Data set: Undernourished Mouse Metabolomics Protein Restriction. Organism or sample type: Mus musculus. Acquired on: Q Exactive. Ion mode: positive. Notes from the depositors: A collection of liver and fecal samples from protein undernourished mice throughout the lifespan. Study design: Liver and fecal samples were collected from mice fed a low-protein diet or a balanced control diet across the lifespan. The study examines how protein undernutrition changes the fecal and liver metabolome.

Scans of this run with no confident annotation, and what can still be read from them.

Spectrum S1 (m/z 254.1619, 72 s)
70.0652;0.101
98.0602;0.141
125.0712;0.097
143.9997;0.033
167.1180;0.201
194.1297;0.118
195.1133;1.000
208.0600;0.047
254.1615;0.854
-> [M+H]+ of C11H19N5O2; a weak lead is Verpacamide A, NC(N)=NCCCC1NC(=O)C2CCCN2C1=O or something close to it. Likely class: Carboxylic acids and derivatives.
Ranked candidates for C11H19N5O2 [M+H]+: Verpacamide A, NC(N)=NCCCC1NC(=O)C2CCCN2C1=O 59%; something else 41%
Peak assignments: 70.0652 C4H8N+; 98.0602 C5H8NO+; 125.0712 C6H9N2O+; 167.1180 C9H15N2O+; 194.1297 C10H16N3O+; 195.1133 C10H15N2O2+; 254.1615 C11H20N5O2+ (precursor)

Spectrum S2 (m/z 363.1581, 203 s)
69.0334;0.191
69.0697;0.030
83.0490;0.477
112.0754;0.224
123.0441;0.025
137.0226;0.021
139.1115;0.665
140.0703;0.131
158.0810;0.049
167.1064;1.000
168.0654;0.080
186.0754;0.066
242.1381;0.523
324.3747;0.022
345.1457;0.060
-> Tentative formulas, best first: C15H27N2O6S+ 0.41. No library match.

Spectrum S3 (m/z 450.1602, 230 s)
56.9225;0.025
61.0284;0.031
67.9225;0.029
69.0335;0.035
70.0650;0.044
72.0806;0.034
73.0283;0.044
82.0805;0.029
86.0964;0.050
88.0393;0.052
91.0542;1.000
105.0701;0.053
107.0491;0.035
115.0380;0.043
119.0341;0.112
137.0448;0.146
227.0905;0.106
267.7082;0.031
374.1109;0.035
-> Tentative formulas, best first: C18H28NO12+ 0.67. Assuming C18H28NO12+: main product ions: 227.0905 C11H15O5+, 137.0448 C4H9O5+, 119.0341 C4H7O4+, 115.0380 C5H7O3+, 105.0701 C8H9+, 91.0542 C7H7+, 73.0283 C3H5O2+. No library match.

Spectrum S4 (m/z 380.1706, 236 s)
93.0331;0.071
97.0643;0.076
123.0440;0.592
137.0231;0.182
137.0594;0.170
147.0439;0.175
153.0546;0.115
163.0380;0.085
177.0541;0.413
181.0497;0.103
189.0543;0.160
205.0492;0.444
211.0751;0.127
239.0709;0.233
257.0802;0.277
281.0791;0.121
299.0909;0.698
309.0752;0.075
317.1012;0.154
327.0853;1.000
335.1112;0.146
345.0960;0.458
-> Composition C19H26NO7+; not identified further. This scan alone may not settle the call.
Peak assignments: 93.0331 C6H5O+; 97.0643 C6H9O+; 123.0440 C7H7O2+; 137.0231 C7H5O3+; 137.0594 C8H9O2+; 147.0439 C9H7O2+; 153.0546 C8H9O3+; 163.0380 C9H7O3+; 177.0541 C10H9O3+; 181.0497 C9H9O4+; 189.0543 C11H9O3+; 205.0492 C11H9O4+; 281.0791 C17H13O4+; 299.0909 C17H15O5+; 317.1012 C17H17O6+; 335.1112 C17H19O7+

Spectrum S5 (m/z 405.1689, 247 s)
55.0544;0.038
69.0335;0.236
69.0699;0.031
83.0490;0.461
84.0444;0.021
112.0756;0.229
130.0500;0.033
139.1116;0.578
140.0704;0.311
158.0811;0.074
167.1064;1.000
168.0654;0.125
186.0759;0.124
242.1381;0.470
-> Tentative composition C17H29N2O7S+. This ion alone may not settle the call.
Peak assignments: 69.0335 C4H5O+; 83.0490 C5H7O+; 112.0756 C6H10NO+; 139.1116 C9H15O+; 140.0704 C7H10NO2+; 158.0811 C7H12NO3+; 167.1064 C10H15O2+; 168.0654 C8H10NO3+; 186.0759 C8H12NO4+; 242.1381 C12H20NO4+

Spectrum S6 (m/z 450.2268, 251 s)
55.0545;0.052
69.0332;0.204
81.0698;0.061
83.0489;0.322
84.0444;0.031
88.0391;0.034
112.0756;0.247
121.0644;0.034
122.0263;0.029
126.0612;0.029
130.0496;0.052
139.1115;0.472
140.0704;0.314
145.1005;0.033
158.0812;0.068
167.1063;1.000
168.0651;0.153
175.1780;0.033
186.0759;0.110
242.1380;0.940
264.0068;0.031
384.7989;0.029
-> By mass alone: 130.0496 C5H8NO3+, 81.0698 C6H9+, 55.0545 C4H7+. Tentative formulas, best first: C27H32NO5+ 0.49. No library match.

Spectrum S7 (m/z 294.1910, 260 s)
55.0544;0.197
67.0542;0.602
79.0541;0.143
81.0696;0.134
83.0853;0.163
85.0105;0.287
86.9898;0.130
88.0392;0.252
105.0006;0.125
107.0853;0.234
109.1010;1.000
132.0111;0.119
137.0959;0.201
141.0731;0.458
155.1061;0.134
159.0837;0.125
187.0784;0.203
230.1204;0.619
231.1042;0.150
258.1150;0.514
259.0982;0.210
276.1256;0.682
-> Composition C13H28NO6+; not identified further. This scan alone may not settle the call. Much of the strong signal is not assigned to this ion.

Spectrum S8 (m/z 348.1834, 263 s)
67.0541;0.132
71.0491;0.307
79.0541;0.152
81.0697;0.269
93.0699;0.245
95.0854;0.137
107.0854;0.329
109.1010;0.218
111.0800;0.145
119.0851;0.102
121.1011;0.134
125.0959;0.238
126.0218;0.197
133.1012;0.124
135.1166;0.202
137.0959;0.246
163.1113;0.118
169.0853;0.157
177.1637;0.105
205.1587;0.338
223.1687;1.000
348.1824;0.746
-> Likely formula C16H29NO5S ([M+H]+, ion C16H30NO5S+).
Peak assignments: 67.0541 C5H7+; 71.0491 C4H7O+; 79.0541 C6H7+; 81.0697 C6H9+; 93.0699 C7H9+; 95.0854 C7H11+; 107.0854 C8H11+; 109.1010 C8H13+; 111.0800 C7H11O+; 119.0851 C9H11+; 121.1011 C9H13+; 125.0959 C8H13O+; 126.0218 C2H8NO3S+; 133.1012 C10H13+; 135.1166 C10H15+; 137.0959 C9H13O+; 163.1113 C11H15O+; 169.0853 C9H13O3+; 177.1637 C13H21+; 205.1587 C14H21O+; 223.1687 C14H23O2+; 348.1824 C16H30NO5S+ (precursor)

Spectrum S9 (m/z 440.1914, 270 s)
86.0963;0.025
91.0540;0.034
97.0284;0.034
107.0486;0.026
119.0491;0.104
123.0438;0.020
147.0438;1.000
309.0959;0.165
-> Tentative composition C21H30NO9+.
Ranked candidates for C21H26O9 [M+NH4]+: O=C(C=Cc1ccc(O)cc1)OC1C(OC2CC=CCC2O)OC(CO)C(O)C1O 10%; something else 90%
Peak assignments: 119.0491 C8H7O+; 147.0438 C9H7O2+; 309.0959 C15H17O7+

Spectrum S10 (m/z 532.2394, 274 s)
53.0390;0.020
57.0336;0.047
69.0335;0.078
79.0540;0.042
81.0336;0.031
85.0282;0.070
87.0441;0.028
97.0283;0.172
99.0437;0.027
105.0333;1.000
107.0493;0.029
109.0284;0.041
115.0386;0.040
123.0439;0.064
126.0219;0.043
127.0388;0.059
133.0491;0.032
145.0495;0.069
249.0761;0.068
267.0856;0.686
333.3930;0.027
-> Likely formula C24H34O12 ([M+NH4]+, ion C24H38NO12+).
Peak assignments: 57.0336 C3H5O+; 69.0335 C4H5O+; 79.0540 C6H7+; 85.0282 C4H5O2+; 97.0283 C5H5O2+; 105.0333 C7H5O+; 109.0284 C6H5O2+; 115.0386 C5H7O3+; 123.0439 C7H7O2+; 127.0388 C6H7O3+; 145.0495 C6H9O4+; 249.0761 C13H13O5+; 267.0856 C13H15O6+

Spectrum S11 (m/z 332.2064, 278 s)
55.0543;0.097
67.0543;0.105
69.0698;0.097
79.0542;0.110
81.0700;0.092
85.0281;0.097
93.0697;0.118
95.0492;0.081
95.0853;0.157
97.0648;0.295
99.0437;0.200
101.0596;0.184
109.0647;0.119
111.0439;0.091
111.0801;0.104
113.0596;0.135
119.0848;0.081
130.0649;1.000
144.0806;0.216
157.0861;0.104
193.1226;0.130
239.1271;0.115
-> Tentative formulas, best first: C16H30NO6+ 0.72. Assuming C16H30NO6+: fragment formulas: 239.1271 C13H19O4+, 157.0861 C8H13O3+, 119.0848 C9H11+, 113.0596 C6H9O2+, 111.0801 C7H11O+, 111.0439 C6H7O2+, 109.0647 C7H9O+, 101.0596 C5H9O2+, 99.0437 C5H7O2+, 97.0648 C6H9O+, 95.0853 C7H11+, 95.0492 C6H7O+, 93.0697 C7H9+, 85.0281 C4H5O2+, 81.0700 C6H9+, 79.0542 C6H7+, 69.0698 C5H9+, 67.0543 C5H7+, 55.0543 C4H7+. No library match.

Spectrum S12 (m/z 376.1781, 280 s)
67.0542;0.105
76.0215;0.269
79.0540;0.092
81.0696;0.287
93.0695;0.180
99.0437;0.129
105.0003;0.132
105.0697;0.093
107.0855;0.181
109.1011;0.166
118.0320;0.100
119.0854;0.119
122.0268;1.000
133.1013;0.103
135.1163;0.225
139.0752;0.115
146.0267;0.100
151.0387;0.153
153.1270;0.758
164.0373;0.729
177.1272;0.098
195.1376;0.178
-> Likely formula C17H29NO6S ([M+H]+, ion C17H30NO6S+). Likely class: Carboxylic acids and derivatives.
Peak assignments: 67.0542 C5H7+; 76.0215 C2H6NS+; 79.0540 C6H7+; 81.0696 C6H9+; 93.0695 C7H9+; 99.0437 C5H7O2+; 105.0003 C3H5O2S+; 105.0697 C8H9+; 107.0855 C8H11+; 109.1011 C8H13+; 118.0320 C4H8NOS+; 119.0854 C9H11+; 122.0268 C3H8NO2S+; 133.1013 C10H13+; 135.1163 C10H15+; 139.0752 C8H11O2+; 146.0267 C5H8NO2S+; 151.0387 C8H7O3+; 153.1270 C10H17O+; 164.0373 C5H10NO3S+; 177.1272 C12H17O+; 195.1376 C12H19O2+

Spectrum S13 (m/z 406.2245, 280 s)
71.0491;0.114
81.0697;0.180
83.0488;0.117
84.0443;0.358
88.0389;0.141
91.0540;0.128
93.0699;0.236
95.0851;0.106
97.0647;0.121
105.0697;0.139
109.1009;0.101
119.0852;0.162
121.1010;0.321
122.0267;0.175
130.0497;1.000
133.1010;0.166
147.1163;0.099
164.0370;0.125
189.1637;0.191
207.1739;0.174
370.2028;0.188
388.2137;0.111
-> Neutral losses: H2O to 388.2137, 2 H2O to 370.2028. Tentative formulas, best first: C22H32NO6+ 0.51; C19H36NO6S+ 0.10. Top candidate: [M+H]+ of C22H31NO6. Assuming C22H32NO6+: peaks explained: 388.2137 C22H30NO5+, 370.2028 C22H28NO4+, 207.1739 C14H23O+, 189.1637 C14H21+, 147.1163 C11H15+, 133.1010 C10H13+, 130.0497 C5H8NO3+, 121.1010 C9H13+, 119.0852 C9H11+, 109.1009 C8H13+, 105.0697 C8H9+, 97.0647 C6H9O+, 95.0851 C7H11+, 93.0699 C7H9+, 91.0540 C7H7+, 88.0389 C3H6NO2+, 84.0443 C4H6NO+, 83.0488 C5H7O+, 81.0697 C6H9+, 71.0491 C4H7O+. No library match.

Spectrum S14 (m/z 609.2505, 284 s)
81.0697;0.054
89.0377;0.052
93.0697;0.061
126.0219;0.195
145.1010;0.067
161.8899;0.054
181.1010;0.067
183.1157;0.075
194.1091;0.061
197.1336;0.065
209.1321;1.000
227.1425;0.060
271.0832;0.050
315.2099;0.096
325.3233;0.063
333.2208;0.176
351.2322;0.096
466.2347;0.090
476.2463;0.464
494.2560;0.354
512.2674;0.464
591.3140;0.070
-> Tentative composition C26H45N2O10S2+. Likely class: Steroids and steroid derivatives.
Ranked candidates for C26H41NO10S2 [M+NH4]+: CC(CCC(=O)NCCS(=O)(=O)O)C1CCC2C3C(=O)CC4CC(=O)CCC4(C)C3CC(OS(=O)(=O)O)C12C (in silico) 11%; CC(CCC(=O)NCCS(=O)(=O)O)C1CCC2C3C(OS(=O)(=O)O)CC4=CC(=O)CCC4(C)C3CC(O)C12C (in silico) 4%; something else 85%
Peak assignments: 81.0697 C6H9+; 89.0377 C7H5+; 93.0697 C7H9+; 126.0219 C2H8NO3S+; 145.1010 C11H13+; 183.1157 C14H15+; 227.1425 C16H19O+; 512.2674 C26H42NO7S+

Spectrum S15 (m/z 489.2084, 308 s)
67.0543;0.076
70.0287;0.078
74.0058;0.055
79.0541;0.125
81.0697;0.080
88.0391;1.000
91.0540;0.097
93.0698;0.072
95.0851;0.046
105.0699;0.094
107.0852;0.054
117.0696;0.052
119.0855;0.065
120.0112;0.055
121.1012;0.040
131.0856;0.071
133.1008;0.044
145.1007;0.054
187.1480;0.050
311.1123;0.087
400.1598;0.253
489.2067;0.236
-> By mass alone: 145.1007 C11H13+, 131.0856 C10H11+, 119.0855 C9H11+, 117.0696 C9H9+, 107.0852 C8H11+, 105.0699 C8H9+, 93.0698 C7H9+, 91.0540 C7H7+, 88.0391 C3H6NO2+, 81.0697 C6H9+, 79.0541 C6H7+, 70.0287 C3H4NO+, 67.0543 C5H7+. Tentative formulas, best first: C21H33N2O11+ 0.27. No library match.

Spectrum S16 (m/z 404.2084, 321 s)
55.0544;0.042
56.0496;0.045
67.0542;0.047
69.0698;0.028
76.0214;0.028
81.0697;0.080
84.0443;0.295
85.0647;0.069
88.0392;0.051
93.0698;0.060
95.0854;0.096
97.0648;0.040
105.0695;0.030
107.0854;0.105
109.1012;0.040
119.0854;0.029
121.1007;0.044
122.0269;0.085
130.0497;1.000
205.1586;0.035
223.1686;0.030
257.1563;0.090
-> By mass alone: 130.0497 C5H8NO3+, 107.0854 C8H11+, 95.0854 C7H11+, 93.0698 C7H9+, 88.0392 C3H6NO2+, 84.0443 C4H6NO+, 81.0697 C6H9+. Commonly read as 84.0443 (glutamate or glutamine fragment), though other structures fit. Tentative formulas, best first: C19H34NO6S+ 0.22. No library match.

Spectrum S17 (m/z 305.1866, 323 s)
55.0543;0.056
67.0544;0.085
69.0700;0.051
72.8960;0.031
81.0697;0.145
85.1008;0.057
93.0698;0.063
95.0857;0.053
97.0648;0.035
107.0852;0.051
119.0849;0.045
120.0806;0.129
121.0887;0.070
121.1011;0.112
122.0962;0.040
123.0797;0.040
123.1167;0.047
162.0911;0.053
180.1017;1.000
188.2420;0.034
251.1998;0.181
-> Tentative composition C17H25N2O3+. May be an in-source fragment.
Peak assignments: 55.0543 C4H7+; 67.0544 C5H7+; 69.0700 C5H9+; 81.0697 C6H9+; 85.1008 C6H13+; 93.0698 C7H9+; 95.0857 C7H11+; 107.0852 C8H11+; 119.0849 C9H11+; 120.0806 C8H10N+; 121.1011 C9H13+; 123.0797 C8H11O+; 123.1167 C9H15+; 162.0911 C10H12NO+; 180.1017 C10H14NO2+

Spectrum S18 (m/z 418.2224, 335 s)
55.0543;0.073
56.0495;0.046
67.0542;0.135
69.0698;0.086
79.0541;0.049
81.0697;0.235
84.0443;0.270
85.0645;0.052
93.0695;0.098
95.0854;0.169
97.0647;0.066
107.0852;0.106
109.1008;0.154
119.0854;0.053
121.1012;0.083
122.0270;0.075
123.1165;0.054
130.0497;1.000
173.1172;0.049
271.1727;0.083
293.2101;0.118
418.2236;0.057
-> Tentative formulas, best first: C23H32NO6+ 0.80. Assuming C23H32NO6+: main product ions: 293.2101 C18H29O3+, 173.1172 C9H17O3+, 130.0497 C5H8NO3+, 123.1165 C9H15+, 121.1012 C9H13+, 119.0854 C9H11+, 109.1008 C8H13+, 107.0852 C8H11+, 97.0647 C6H9O+, 95.0854 C7H11+, 93.0695 C7H9+, 85.0645 C5H9O+, 84.0443 C4H6NO+, 81.0697 C6H9+, 79.0541 C6H7+, 69.0698 C5H9+, 67.0542 C5H7+, 56.0495 C3H6N+, 55.0543 C4H7+. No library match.

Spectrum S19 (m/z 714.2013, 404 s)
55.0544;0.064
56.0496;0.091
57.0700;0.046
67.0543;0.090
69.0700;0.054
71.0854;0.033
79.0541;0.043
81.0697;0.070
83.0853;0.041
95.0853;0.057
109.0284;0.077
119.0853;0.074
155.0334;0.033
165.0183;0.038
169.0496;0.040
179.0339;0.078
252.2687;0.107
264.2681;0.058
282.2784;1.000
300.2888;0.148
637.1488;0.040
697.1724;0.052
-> Composition C34H36NO16+; not identified further. This scan alone may not settle the call.

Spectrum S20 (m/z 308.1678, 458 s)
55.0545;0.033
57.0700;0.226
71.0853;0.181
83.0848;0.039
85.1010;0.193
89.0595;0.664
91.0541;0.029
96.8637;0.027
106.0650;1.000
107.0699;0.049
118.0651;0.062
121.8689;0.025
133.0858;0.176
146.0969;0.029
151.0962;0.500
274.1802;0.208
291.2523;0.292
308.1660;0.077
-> Neutral losses: H2S to 274.1802. By mass alone: 118.0651 C8H8N+, 106.0650 C7H8N+, 89.0595 C4H9O2+, 85.1010 C6H13+, 71.0853 C5H11+, 57.0700 C4H9+. Commonly read as 89.0595 (polyethylene glycol unit), though other structures fit. No formula scored well. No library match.

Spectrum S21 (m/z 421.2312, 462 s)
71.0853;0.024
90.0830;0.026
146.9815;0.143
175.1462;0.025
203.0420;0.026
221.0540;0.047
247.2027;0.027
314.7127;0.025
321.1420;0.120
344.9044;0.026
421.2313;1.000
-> [M+Na]+ of C18H39O7P, probably Tri(butoxyethyl)phosphate, CCCCOCCOP(=O)(OCCOCCCC)OCCOCCCC. Likely class: Organic phosphoric acids and derivatives.
Ranked candidates for C18H39O7P [M+Na]+: Tri(butoxyethyl)phosphate, CCCCOCCOP(=O)(OCCOCCCC)OCCOCCCC 75%; tris[2-(2-methylpropoxy)ethyl] phosphate, CC(C)COCCOP(=O)(OCCOCC(C)C)OCCOCC(C)C 16%; something else 9%
Peak assignments: 71.0853 C5H11+; 146.9815 C2H5NaO4P+; 221.0540 C6H15NaO5P+; 321.1420 C12H27NaO6P+; 421.2313 C18H39NaO7P+ (precursor)

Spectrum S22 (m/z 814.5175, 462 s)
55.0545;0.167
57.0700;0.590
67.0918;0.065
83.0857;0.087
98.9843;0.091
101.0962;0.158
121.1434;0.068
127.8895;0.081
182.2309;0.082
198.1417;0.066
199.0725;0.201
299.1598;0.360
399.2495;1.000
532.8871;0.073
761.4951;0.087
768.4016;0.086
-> Tentatively Tri(butoxyethyl)phosphate, CCCCOCCOP(=O)(OCCOCCCC)OCCOCCCC (C18H39O7P, [2M+NH4]+). Likely class: Organic phosphoric acids and derivatives. This ion alone may not settle the call.
Peak assignments: 55.0545 C4H7+; 57.0700 C4H9+; 83.0857 C6H11+; 98.9843 H4O4P+; 101.0962 C6H13O+; 199.0725 C6H16O5P+; 299.1598 C12H28O6P+; 399.2495 C18H40O7P+
